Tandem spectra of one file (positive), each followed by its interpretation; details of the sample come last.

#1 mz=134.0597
m/z 104.049;10%(C7H6N+ (loss of CH2O)) 105.035;34% 105.107;5% 106.035;9% 106.064;100%(C7H8N+ (loss of CO)) 107.064;21% 108.058;9% 115.934;11% 115.971;7% 116.050;30%(C8H6N+ (loss of H2O)) 117.057;19%(C8H7N+•) 128.052;7% 129.059;12% 132.040;12% 134.060;52%(precursor).
Identity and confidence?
C8H8NO+; most likely C8H7NO as [M+H]+. No structure assigned. A better scan would help confirm this. RT 2.9 min.
Candidates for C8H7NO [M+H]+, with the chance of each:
2-Oxindole, O=C1Cc2ccccc2N1 0.16
3-hydroxyindole, Oc1c[nH]c2ccccc12 0.04
none of these 0.80

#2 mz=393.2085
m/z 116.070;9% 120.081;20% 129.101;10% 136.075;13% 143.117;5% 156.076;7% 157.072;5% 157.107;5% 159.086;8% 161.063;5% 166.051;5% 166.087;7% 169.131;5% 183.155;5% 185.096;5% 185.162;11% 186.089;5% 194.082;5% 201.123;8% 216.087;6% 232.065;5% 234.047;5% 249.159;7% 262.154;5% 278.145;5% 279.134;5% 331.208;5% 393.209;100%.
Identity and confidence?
Small ions: 166.087 C9H12NO2+, 120.081 C8H10N+, 116.070 C5H10NO2+. Often a marker: 120.081 (phenylalanine immonium); isomers are possible. RT 3.1 min.

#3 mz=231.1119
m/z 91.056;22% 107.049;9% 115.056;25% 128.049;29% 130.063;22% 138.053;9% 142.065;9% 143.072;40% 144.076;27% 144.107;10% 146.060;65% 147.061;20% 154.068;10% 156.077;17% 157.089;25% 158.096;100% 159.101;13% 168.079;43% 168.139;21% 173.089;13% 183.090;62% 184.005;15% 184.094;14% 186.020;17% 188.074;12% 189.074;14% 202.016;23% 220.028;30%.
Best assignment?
Composition C13H15N2O2+; not identified further. RT 3.0 min.

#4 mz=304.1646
m/z 117.067;11% 120.078;11% 129.100;13% 130.065;36%(C9H8N+) 132.080;100%(C9H10N+) 133.087;12% 141.023;18% 142.063;12% 144.081;70%(C10H10N+) 145.065;11%(C10H9O+) 145.085;14% 146.061;31% 155.097;13% 159.091;94%(C10H11N2+) 160.088;21%(C11H12O+•) 161.059;11%(C10H9O2+) 162.091;12%(C10H12NO+) 163.119;21% 165.053;11% 170.059;42%(C11H8NO+) 181.092;13% 185.136;11% 188.071;82%(C11H10NO2+) 194.084;11%(C13H10N2+•) 199.116;11% 205.096;14%(C11H13N2O2+ (loss of C5H9NO)) 269.128;14%(C16H17N2O2+ (loss of H2O + NH3)) 287.137;13%(C16H19N2O3+ (loss of NH3)).
Which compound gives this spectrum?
[M+H]+ of C16H21N3O3; a weak lead is Val-trp, CC(C)C(N)C(=O)NC(Cc1c[nH]c2ccccc12)C(=O)O or something close to it. RT 2.8 min.
Candidates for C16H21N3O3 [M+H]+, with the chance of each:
Val-trp, CC(C)C(N)C(=O)NC(Cc1c[nH]c2ccccc12)C(=O)O 0.29
2-(2-aminopentanoylamino)-3-(1H-indol-3-yl)propanoic acid, CCCC(N)C(=O)NC(Cc1c[nH]c2ccccc12)C(=O)O 0.06
tryptophylvaline, CC(C)C(NC(=O)C(N)Cc1c[nH]c2ccccc12)C(=O)O 0.05
none of these 0.60

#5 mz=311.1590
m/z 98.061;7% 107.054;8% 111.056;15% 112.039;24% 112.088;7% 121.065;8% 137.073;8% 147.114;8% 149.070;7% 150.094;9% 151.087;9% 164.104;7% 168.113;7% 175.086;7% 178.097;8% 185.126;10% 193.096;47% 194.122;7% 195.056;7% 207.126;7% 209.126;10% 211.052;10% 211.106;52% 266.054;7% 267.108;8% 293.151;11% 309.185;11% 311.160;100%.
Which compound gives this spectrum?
Small ions: 121.065 C8H9O+, 112.039 C5H6NO2+, 111.056 C5H7N2O+, 98.061 C5H8NO+. RT 2.8 min.

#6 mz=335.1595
m/z 101.059;6%(C5H9O2+) 102.053;6% 103.059;6% 112.086;5% 120.081;13%(C8H10N+) 130.072;5% 135.055;19%(C7H7N2O+) 136.056;6% 136.074;5%(C8H10NO+) 139.047;5% 157.106;6% 160.073;11% 161.072;5% 170.117;5%(C9H16NO2+) 185.103;5% 189.094;8% 192.138;9%(C12H18NO+) 212.083;5% 231.115;5% 235.107;96%(C12H15N2O3+) 236.111;17% 237.119;11% 247.141;5% 262.108;6%(C14H16NO4+ (loss of C3H7NO)) 281.117;5% 294.137;5% 333.140;5% 335.159;100%(precursor).
What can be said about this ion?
C17H23N2O5+; most likely C17H22N2O5 as [M+H]+. No structure assigned. A better scan would help confirm this. RT 3.1 min.

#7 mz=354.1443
m/z 120.081;29%(C8H10N+) 122.058;17% 130.064;53%(C9H8N+) 134.060;38%(C8H8NO+) 136.076;94%(C8H10NO+) 144.101;19%(C7H14NO2+) 146.057;19% 146.080;17%(C6H12NO3+) 150.055;100%(C8H8NO2+) 152.070;59%(C8H10NO2+) 158.085;16% 159.113;74% 160.111;19%(C11H14N+) 163.084;50% 164.069;17% 166.083;22% 169.097;18%(C8H13N2O2+) 179.082;20%(C9H11N2O2+) 193.093;41% 207.078;21%(C13H9N3+•) 225.084;20% 239.122;17% 249.102;38%(C16H13N2O+) 275.117;52%(C18H15N2O+ (loss of CH5NO3)) 276.119;16% 281.128;26%(C17H17N2O2+ (loss of C2H3NO2)) 293.132;40% 337.097;17%.
Which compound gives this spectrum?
C19H20N3O4+; most likely C19H19N3O4 as [M+H]+. No structure assigned. A better scan would help confirm this. RT 3.1 min.
Candidates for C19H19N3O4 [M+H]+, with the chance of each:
Cc1ncc(CO)c(C2NC(C(=O)O)Cc3c2[nH]c2ccccc32)c1O 0.33
Cc1ncc(CO)c(C=NC(Cc2c[nH]c3ccccc23)C(=O)O)c1O 0.07
none of these 0.60

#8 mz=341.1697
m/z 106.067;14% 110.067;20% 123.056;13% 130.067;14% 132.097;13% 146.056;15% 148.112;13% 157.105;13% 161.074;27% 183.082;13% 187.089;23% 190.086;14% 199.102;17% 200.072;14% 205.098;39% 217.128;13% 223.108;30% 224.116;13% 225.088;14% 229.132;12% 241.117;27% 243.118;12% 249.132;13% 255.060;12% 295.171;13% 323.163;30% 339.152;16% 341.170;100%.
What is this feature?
Composition C16H25N2O6+; not identified further. A better scan would help confirm this. RT 2.7 min.

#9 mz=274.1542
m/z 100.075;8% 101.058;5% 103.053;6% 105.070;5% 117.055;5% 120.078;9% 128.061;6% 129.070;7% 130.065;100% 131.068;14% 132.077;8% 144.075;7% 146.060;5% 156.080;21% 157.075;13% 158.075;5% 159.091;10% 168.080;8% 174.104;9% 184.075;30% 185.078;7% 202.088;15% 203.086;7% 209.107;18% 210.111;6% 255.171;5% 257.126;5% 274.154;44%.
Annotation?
Reads as calcium adduct ion (CaC9H27N2O3Na+). RT 3.1 min.

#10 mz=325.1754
m/z 101.060;4%(C5H9O2+) 110.070;3% 112.075;2%(C6H10NO+) 120.078;4% 124.063;5%(C6H8N2O+•) 125.072;8% 126.054;9%(C6H8NO2+) 129.102;3%(C6H13N2O+) 130.124;2% 136.076;3%(C8H10NO+) 138.080;3% 148.113;3%(C10H14N+) 151.088;3% 163.086;5%(C9H11N2O+) 164.066;2% 165.100;3% 166.096;3% 179.117;4%(C10H15N2O+) 180.113;3% 181.097;4%(C9H13N2O2+) 189.103;3%(C11H13N2O+) 207.113;28%(C11H15N2O2+) 208.116;2% 225.124;36%(C11H17N2O3+) 226.126;5% 249.108;2% 307.163;13%(C16H23N2O4+ (loss of H2O)) 325.175;100%(precursor).
Identity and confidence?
C16H25N2O5+; most likely C16H24N2O5 as [M+H]+. No structure assigned. A better scan would help confirm this. RT 3.0 min.
Candidates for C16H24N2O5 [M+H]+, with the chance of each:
Z-DAP(BOC)-OL, CC(C)(C)OC(=O)NCC(CO)NC(=O)OCc1ccccc1 0.05
CC(C)(C)OC(=O)NC(CO)CNC(=O)OCc1ccccc1 0.03
CC(C)(C)OC(=O)N1C(=O)CCC2(CNCC3(CC3)OC2)C1=O 0.03
none of these 0.89

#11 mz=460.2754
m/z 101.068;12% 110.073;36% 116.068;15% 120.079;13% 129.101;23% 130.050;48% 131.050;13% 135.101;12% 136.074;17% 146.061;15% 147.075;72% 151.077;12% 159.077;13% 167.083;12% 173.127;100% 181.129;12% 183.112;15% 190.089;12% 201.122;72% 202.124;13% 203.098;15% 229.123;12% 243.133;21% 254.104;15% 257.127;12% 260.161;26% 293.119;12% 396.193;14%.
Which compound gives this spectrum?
Small ions: 147.075 C5H11N2O3+, 135.101 C6H15O3+, 130.050 C5H8NO3+. RT 3.0 min.

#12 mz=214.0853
m/z 83.055;9% 124.061;10% 125.040;11% 128.108;9% 130.064;10% 138.060;9% 142.072;10% 143.074;9% 144.047;10% 145.131;23% 146.061;16%(C9H8NO+ (loss of C4H4O)) 146.090;12% 152.070;15% 153.061;9% 154.064;36%(C11H8N+ (loss of C2H4O2)) 155.066;14% 156.155;9% 167.072;100%(C12H9N+•) 168.080;89%(C12H10N+ (loss of CH2O2)) 168.123;10% 169.049;9% 169.083;17% 170.056;13% 170.090;11% 171.079;9% 173.071;15% 174.116;10% 209.054;9%.
Which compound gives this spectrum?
C13H12NO2+; most likely C13H11NO2 as [M+H]+. No structure assigned. RT 2.7 min.

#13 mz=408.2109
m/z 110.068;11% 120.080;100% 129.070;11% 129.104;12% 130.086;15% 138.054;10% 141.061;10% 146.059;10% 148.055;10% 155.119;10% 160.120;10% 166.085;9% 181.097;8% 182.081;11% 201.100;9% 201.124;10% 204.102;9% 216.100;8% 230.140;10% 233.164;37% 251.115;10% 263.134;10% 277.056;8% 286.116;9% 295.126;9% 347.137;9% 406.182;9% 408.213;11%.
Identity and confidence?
Small ions: 129.070 C10H9+, 120.080 C8H10N+. Often a marker: 120.080 (phenylalanine immonium); isomers are possible. RT 2.7 min.

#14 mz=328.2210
m/z 91.052;21% 109.064;21%(C7H9O+) 119.049;41%(C8H7O+) 120.081;38%(C8H10N+) 129.101;50%(C6H13N2O+) 130.064;29%(C9H8N+) 131.068;20% 136.075;89%(C8H10NO+) 137.026;20% 163.076;25%(C10H11O2+) 166.088;25% 169.132;30% 170.056;23%(C6H8N3O3+) 172.134;25%(C9H18NO2+) 175.119;23% 182.116;23% 185.167;22% 192.100;24% 196.073;21%(C10H12O4+•) 202.000;22% 207.109;22% 209.090;22% 210.111;71%(C11H16NO3+) 215.135;100% 249.093;24% 282.133;20% 290.153;20% 309.180;20%.
Annotation?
C16H30N3O4+; most likely C16H29N3O4 as [M+H]+. No structure assigned. A better scan would help confirm this. RT 2.9 min.
Candidates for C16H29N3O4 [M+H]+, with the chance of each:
Ile-Pro-Val, CCC(C)C(N)C(=O)N1CCCC1C(=O)NC(C(=O)O)C(C)C 0.35
Leu-Pro-Val, CC(C)CC(N)C(=O)N1CCCC1C(=O)NC(C(=O)O)C(C)C 0.04
none of these 0.61

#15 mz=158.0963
m/z 89.043;11% 97.967;8% 103.058;10% 107.002;7% 110.067;10% 113.040;8% 115.052;19% 116.975;5% 117.041;5% 117.057;19%(C8H7N+•) 118.059;10% 128.045;10% 128.063;18%(C10H8+•) 128.103;6% 129.052;6% 129.068;11% 130.063;19% 141.059;12% 142.065;16%(C10H8N+ (loss of CH4)) 143.001;6% 143.072;100%(C10H9N+•) 144.078;31% 155.052;9% 156.080;18% 158.097;35%(precursor).
Identity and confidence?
C11H12N+; most likely C11H11N as [M+H]+. No structure assigned. A better scan would help confirm this. RT 2.7 min.
Candidates, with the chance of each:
2,6-Dimethylquinoline, Cc1ccc2nc(C)ccc2c1 as [M+H]+ 0.08
3-[(E)-prop-1-enyl]-1H-indole, CC=Cc1c[nH]c2ccccc12 as [M+H]+ 0.03
1,6-dimethylquinolin-1-ium, Cc1ccc2c(ccc[n+]2C)c1 as [M]+ 0.03
none of these 0.86

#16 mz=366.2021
m/z 110.073;10% 119.048;19%(C8H7O+) 120.082;12% 125.073;6% 129.101;18%(C6H13N2O+) 130.085;5% 132.106;6% 136.075;100%(C8H10NO+) 137.077;8% 140.073;6% 156.074;5% 159.100;7% 160.116;5% 166.085;7%(C9H12NO2+) 173.127;16%(C8H17N2O2+) 175.115;6% 178.078;6% 181.102;9%(C14H13+) 183.148;6%(C10H19N2O+) 207.113;14%(C11H15N2O2+) 215.091;6%(C10H15O5+) 217.083;6%(C8H13N2O5+) 231.065;6% 239.114;9% 364.119;6% 364.189;6% 364.203;7% 366.198;11%(precursor).
Identity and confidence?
C18H28N3O5+; most likely C18H27N3O5 as [M+H]+. No structure assigned. RT 3.1 min.
Candidates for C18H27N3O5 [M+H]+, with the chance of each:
Tyr-Ala-Leu, CC(C)CC(NC(=O)C(C)NC(=O)C(N)Cc1ccc(O)cc1)C(=O)O 0.19
Tyr-Ala-Ile, CCC(C)C(NC(=O)C(C)NC(=O)C(N)Cc1ccc(O)cc1)C(=O)O 0.06
none of these 0.75

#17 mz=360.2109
m/z 102.054;28%(C4H8NO2+) 120.080;27%(C8H10N+) 128.070;21%(C6H10NO2+) 129.101;30% 131.055;18% 132.101;66%(C6H14NO2+) 133.030;21% 136.076;19%(C8H10NO+) 141.100;22% 143.117;50%(C7H15N2O+) 151.064;23% 156.103;20% 178.124;19% 189.124;21%(C8H17N2O3+) 195.087;18%(C7H15O6+) 196.108;18%(C9H14N3O2+) 197.128;77%(C10H17N2O2+) 198.117;18% 200.136;16% 201.122;100%(C9H17N2O3+) 219.150;45%(C13H19N2O+) 228.102;17%(C14H14NO2+) 229.119;20%(C10H17N2O4+) 243.067;16% 243.132;79%(C11H19N2O4+) 244.135;19% 259.087;16% 268.135;24%.
Identity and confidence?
Tentative composition C16H30N3O6+. A better scan would help confirm this. RT 3.0 min.

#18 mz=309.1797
m/z 96.043;11% 108.075;10% 110.070;12% 112.038;17%(C5H6NO2+) 119.050;11% 120.079;16%(C8H10N+) 129.101;15% 133.076;10%(C8H9N2+) 135.090;21%(C8H11N2+) 136.073;11% 146.060;17%(C9H8NO+) 147.113;14%(C6H15N2O2+) 148.108;11% 149.072;13%(C8H9N2O+) 175.121;11% 179.084;13%(C14H11+) 190.073;13%(C10H10N2O2+•) 191.082;10%(C10H11N2O2+) 191.118;12%(C11H15N2O+) 193.096;32%(C10H13N2O2+) 202.024;11% 209.128;54%(C11H17N2O2+) 210.132;19% 211.109;37% 228.152;11% 251.087;13% 307.165;13% 309.179;100%(precursor).
Best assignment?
Tentative composition C16H25N2O4+. A better scan would help confirm this. RT 3.0 min.

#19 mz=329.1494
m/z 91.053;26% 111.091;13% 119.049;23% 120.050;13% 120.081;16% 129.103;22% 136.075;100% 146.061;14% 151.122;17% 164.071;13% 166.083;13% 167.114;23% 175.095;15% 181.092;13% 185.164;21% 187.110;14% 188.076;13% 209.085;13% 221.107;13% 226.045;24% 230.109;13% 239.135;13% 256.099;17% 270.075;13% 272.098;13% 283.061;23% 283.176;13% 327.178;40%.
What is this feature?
C18H21N2O4+; most likely C18H20N2O4 as [M+H]+. No structure assigned. RT 3.0 min.

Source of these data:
The study covers: Homo sapiens, Rattus norvegicus
Acquired on: maXis
Preparation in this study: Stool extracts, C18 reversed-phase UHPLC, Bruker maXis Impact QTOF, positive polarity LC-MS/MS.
Material: stool
Method: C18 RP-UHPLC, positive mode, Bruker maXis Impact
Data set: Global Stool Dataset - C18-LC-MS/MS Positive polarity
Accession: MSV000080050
